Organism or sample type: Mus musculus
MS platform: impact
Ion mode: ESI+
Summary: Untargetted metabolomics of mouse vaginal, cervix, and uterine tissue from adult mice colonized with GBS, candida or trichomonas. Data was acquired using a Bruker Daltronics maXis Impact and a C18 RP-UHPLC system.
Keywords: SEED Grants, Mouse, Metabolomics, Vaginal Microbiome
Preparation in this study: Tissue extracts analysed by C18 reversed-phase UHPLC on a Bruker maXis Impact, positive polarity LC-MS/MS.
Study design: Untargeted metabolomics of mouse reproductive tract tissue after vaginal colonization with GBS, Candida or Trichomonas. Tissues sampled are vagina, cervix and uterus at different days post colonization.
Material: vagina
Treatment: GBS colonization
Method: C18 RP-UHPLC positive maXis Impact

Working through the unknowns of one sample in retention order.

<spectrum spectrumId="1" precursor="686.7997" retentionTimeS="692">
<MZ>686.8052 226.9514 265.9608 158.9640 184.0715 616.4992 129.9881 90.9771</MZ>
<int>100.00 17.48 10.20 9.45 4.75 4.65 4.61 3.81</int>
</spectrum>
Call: Reads as inorganic or metal-containing ion.

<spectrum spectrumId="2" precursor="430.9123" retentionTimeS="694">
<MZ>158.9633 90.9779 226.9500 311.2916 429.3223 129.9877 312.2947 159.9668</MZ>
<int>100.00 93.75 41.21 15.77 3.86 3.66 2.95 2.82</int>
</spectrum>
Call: Reads as inorganic or metal-containing ion.

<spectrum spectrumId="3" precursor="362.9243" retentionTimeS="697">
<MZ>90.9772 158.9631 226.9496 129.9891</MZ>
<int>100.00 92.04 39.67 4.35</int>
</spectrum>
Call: Reads as inorganic or metal-containing ion.

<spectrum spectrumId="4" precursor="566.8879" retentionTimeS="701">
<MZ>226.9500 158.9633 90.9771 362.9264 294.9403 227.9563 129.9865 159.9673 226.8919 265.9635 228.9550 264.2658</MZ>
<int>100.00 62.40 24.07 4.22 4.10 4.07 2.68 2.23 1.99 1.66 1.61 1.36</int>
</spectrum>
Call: Reads as inorganic or metal-containing ion.

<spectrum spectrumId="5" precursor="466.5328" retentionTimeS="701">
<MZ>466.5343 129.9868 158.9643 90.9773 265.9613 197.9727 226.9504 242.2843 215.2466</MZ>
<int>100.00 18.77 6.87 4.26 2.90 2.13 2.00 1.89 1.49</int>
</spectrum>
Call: Reads as inorganic or metal-containing ion.

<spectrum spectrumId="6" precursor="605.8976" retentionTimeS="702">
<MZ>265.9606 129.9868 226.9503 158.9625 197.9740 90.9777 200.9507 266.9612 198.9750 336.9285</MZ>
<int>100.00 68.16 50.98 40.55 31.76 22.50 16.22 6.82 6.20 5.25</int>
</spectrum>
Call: Reads as inorganic or metal-containing ion.

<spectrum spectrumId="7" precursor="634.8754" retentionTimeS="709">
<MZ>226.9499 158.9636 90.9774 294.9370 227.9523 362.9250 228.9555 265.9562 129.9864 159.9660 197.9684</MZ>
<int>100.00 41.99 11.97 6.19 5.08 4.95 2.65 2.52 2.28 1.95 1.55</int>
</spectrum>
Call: Reads as inorganic or metal-containing ion.

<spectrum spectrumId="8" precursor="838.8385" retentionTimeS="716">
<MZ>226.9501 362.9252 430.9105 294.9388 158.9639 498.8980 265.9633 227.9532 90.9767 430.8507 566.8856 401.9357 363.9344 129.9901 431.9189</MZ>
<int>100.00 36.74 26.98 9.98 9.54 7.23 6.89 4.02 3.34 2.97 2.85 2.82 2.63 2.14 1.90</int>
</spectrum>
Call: Reads as salt cluster ion (C12H8O20F6Na11+).
